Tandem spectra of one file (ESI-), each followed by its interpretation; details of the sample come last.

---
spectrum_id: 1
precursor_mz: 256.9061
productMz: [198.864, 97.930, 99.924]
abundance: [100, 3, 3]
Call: Reads as inorganic or metal-containing ion. A better scan would help confirm this. RT 2454 s. Collision energy 21.5.

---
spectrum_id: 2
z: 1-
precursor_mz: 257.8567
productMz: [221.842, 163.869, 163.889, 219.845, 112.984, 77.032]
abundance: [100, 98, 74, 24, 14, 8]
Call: Reads as inorganic or metal-containing ion. The spectrum may be mixed. RT 1923 s. Collision energy 21.5.

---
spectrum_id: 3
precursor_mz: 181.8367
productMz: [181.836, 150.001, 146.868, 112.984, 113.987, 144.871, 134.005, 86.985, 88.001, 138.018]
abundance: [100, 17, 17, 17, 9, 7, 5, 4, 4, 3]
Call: Reads as inorganic or metal-containing ion. RT 2263 s. Collision energy 21.5.

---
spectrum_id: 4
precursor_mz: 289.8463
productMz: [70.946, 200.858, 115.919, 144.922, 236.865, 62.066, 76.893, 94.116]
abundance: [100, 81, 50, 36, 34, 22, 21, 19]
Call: Reads as inorganic or metal-containing ion. RT 2441 s. Collision energy 21.5.

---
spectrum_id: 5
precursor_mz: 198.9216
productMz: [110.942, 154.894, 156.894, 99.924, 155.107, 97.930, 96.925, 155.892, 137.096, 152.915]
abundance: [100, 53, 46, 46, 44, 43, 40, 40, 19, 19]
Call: Reads as inorganic or metal-containing ion. The spectrum may be mixed. RT 2371 s. Collision energy 21.5.

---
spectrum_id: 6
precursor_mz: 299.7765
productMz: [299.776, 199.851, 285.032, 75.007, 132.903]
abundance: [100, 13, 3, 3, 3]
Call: Reads as inorganic or metal-containing ion. RT 2427 s. Collision energy 21.5.

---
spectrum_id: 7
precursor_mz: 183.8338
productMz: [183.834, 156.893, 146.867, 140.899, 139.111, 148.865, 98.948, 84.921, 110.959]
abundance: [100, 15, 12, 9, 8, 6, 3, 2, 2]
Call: Reads as inorganic or metal-containing ion. RT 1972 s. Collision energy 21.5.

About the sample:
Source: Solanum lycopersicum
Instrument: Thermo Q Exactive Plus Orbitrap
Preparation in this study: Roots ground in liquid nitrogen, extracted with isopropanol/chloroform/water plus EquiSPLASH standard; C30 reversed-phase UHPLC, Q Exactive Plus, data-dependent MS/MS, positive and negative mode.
This injection: strain: Moneymaker; treatment: control (no waterlogging); material: roots; method: C30 reversed phase, negative mode; extract: isopropanol/chloroform/methanol lipid extraction
Title: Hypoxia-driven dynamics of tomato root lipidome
